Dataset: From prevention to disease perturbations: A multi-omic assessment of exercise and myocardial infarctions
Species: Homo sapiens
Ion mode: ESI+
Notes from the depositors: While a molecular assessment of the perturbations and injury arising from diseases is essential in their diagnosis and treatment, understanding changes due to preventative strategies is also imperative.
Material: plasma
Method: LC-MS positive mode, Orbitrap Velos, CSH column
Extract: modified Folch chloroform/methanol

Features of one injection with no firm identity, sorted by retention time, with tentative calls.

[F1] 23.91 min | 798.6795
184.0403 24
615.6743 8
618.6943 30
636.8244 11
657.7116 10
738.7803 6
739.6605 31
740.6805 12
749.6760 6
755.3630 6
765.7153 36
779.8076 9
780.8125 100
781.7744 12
The ion is C47H92NO8+. A better scan would help confirm this.

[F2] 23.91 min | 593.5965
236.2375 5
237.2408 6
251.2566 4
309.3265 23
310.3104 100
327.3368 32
Likely CCCCCCCCCCCCCCCCCC(=O)NCCNC(=O)CCCCCCCCCCCCCCCCC or a close isomer (C38H76N2O2, [M+H]+).
Candidates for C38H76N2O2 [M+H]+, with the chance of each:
0.74 CCCCCCCCCCCCCCCCCC(=O)NCCNC(=O)CCCCCCCCCCCCCCCCC
0.26 none of these
Fragment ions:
327.3368: C20H43N2O+
310.3104: C20H40NO+
309.3265: C20H41N2+
236.2375: C16H30N+

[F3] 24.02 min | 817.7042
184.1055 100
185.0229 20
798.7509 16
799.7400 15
Best ion formula, uncertain: C47H96N2O6P+. The selected precursor is its M+2 isotope peak.

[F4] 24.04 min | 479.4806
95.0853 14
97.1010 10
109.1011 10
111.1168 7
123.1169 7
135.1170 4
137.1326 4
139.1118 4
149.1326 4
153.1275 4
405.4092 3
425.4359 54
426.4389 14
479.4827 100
Best ion formula, uncertain: C32H63O2+.
Fragment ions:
479.4827: C32H63O2+ precursor
425.4359: C28H57O2+ (loss of C4H6)
405.4092: C28H53O+ (loss of C4H10O)
153.1275: C10H17O+
149.1326: C11H17+
139.1118: C9H15O+
137.1326: C10H17+
135.1170: C10H15+
123.1169: C9H15+
111.1168: C8H15+
109.1011: C8H13+
97.1010: C7H13+
95.0853: C7H11+

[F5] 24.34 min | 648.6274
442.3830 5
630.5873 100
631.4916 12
The ion is C42H82NO3+. A better scan would help confirm this.

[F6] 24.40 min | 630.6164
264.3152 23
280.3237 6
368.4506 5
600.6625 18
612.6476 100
The ion is C42H80NO2+. A better scan would help confirm this. Some main peaks are unassigned, so the spectrum may be mixed.

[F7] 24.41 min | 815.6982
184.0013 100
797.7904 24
Likely the lipid SM 42:1;O2 (C47H95N2O6P, [M+H]+). A better scan would help confirm this.
Fragment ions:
184.0013: C3H7NO6P+

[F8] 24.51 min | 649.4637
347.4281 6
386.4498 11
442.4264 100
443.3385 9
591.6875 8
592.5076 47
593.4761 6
The ion is C42H64O3P+. The selected precursor is its M+2 isotope peak.

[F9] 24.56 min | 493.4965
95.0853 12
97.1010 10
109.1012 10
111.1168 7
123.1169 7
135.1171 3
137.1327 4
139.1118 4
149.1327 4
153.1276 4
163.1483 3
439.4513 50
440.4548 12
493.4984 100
Best ion formula, uncertain: C33H65O2+. A better scan would help confirm this.
Fragment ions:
493.4984: C33H65O2+ precursor
439.4513: C29H59O2+ (loss of C4H6)
163.1483: C12H19+
153.1276: C10H17O+
149.1327: C11H17+
139.1118: C9H15O+
137.1327: C10H17+
135.1171: C10H15+
123.1169: C9H15+
111.1168: C8H15+
109.1012: C8H13+
97.1010: C7H13+
95.0853: C7H11+

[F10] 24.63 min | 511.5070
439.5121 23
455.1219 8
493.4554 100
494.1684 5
Best ion formula, uncertain: C33H67O3+. A better scan would help confirm this. Some main peaks are unassigned, so the spectrum may be mixed.

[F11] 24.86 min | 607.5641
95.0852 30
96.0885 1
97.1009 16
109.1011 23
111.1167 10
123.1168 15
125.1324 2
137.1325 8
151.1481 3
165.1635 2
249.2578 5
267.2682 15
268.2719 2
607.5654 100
The ion is C39H75O4+. Likely class: Glycerolipids.
Fragment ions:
607.5654: C39H75O4+ precursor
267.2682: C18H35O+
249.2578: C18H33+
165.1635: C12H21+
151.1481: C11H19+
137.1325: C10H17+
125.1324: C9H17+
123.1168: C9H15+
111.1167: C8H15+
109.1011: C8H13+
97.1009: C7H13+
95.0852: C7H11+

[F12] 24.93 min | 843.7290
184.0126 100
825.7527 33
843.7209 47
Likely formula C49H99N2O6P ([M+H]+, ion C49H100N2O6P+). Likely class: Sphingolipids. A better scan would help confirm this.

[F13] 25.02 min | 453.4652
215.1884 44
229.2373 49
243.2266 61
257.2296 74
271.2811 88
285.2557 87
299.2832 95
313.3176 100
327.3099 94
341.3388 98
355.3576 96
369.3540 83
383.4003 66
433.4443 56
Best ion formula, uncertain: C30H61O2+. Some main peaks are unassigned, so the spectrum may be mixed.

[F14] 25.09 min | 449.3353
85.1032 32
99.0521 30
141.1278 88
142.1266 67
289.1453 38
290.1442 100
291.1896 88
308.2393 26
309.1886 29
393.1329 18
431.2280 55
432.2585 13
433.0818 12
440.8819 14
Best ion formula, uncertain: C26H45N2O4+. A better scan would help confirm this. Some main peaks are unassigned, so the spectrum may be mixed.

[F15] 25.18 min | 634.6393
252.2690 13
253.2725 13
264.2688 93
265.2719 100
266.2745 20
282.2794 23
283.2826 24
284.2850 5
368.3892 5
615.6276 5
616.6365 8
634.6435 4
Reads as inorganic or metal-containing ion. A better scan would help confirm this.

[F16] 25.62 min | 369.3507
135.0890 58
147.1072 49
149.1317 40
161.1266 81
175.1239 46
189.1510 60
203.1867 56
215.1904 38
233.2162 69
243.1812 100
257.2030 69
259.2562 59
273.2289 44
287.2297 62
Best ion formula, uncertain: C27H45+. A better scan would help confirm this. Some main peaks are unassigned, so the spectrum may be mixed.

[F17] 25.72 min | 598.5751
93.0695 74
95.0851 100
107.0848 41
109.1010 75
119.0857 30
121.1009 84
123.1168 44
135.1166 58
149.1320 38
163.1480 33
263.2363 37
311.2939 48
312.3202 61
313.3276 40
Best ion formula, uncertain: C37H76NO4+.
Fragment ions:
311.2939: C20H39O2+
263.2363: C18H31O+
163.1480: C12H19+
149.1320: C11H17+
135.1166: C10H15+
123.1168: C9H15+
121.1009: C9H13+
119.0857: C9H11+
109.1010: C8H13+
107.0848: C8H11+
95.0851: C7H11+
93.0695: C7H9+

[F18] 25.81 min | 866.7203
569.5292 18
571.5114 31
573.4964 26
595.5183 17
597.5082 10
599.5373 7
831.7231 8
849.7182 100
The ion is C55H96NO6+. Likely class: Glycerolipids. A better scan would help confirm this.
Fragment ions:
849.7182: C55H95NO5+•
599.5373: C40H71O3+
597.5082: C36H69O6+
571.5114: C41H65N+•
569.5292: C39H69O2+

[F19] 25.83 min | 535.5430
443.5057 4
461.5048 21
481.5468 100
Best ion formula, uncertain: C36H71O2+. A better scan would help confirm this. Some main peaks are unassigned, so the spectrum may be mixed.

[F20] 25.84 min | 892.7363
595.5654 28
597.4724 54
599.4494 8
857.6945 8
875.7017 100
The ion is C57H98NO6+.

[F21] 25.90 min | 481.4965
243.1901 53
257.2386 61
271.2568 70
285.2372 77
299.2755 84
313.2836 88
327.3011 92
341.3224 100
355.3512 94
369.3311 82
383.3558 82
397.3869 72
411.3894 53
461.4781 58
Best ion formula, uncertain: C32H65O2+. A better scan would help confirm this. Some main peaks are unassigned, so the spectrum may be mixed.

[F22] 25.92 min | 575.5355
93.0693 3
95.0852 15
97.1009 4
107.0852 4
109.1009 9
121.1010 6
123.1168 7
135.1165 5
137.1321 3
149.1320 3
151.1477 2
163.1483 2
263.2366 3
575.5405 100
Fragments with one fitting formula: 163.1483 C12H19+, 151.1477 C11H19+, 149.1320 C11H17+, 137.1321 C10H17+, 135.1165 C10H15+, 123.1168 C9H15+, 121.1010 C9H13+, 109.1009 C8H13+, 107.0852 C8H11+, 97.1009 C7H13+, 95.0852 C7H11+, 93.0693 C7H9+. Formula candidates: C33H71N2O5+ (score 0.40, explains 88%). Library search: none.

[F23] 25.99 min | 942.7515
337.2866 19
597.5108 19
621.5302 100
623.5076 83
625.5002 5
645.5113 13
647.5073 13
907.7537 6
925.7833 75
Best ion formula, uncertain: C61H100NO6+. Likely class: Glycerolipids.
Fragment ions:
625.5002: C44H65O2+
623.5076: C44H65NO+•
621.5302: C38H71NO5+•
597.5108: C36H69O6+

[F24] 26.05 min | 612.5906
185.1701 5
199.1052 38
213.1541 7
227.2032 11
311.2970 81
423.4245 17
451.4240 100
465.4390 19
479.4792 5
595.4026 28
Likely formula C38H74O4 ([M+NH4]+, ion C38H78NO4+). Some main peaks are unassigned, so the spectrum may be mixed.

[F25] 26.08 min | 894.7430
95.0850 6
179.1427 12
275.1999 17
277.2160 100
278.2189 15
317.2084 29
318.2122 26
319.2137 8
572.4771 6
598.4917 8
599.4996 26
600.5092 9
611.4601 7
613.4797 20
Best ion formula, uncertain: C57H98NO6+.

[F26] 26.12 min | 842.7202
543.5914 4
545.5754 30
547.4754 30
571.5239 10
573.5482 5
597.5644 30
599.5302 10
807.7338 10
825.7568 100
Best ion formula, uncertain: C53H96NO6+. Some main peaks are unassigned, so the spectrum may be mixed.

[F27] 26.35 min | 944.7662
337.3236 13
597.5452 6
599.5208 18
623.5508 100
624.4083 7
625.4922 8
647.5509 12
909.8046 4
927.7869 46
Best ion formula, uncertain: C61H102NO6+.
Fragment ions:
647.5509: C40H73NO5+•
599.5208: C43H67O+
597.5452: C37H73O5+

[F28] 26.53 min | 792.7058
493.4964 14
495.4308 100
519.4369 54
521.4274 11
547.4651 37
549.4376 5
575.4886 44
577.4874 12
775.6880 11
The ion is C49H94NO6+. A better scan would help confirm this.

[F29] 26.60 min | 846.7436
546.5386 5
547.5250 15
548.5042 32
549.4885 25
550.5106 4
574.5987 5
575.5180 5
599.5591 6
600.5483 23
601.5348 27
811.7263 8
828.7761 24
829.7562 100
The ion is C53H98NO6+. The selected precursor is its M+2 isotope peak.
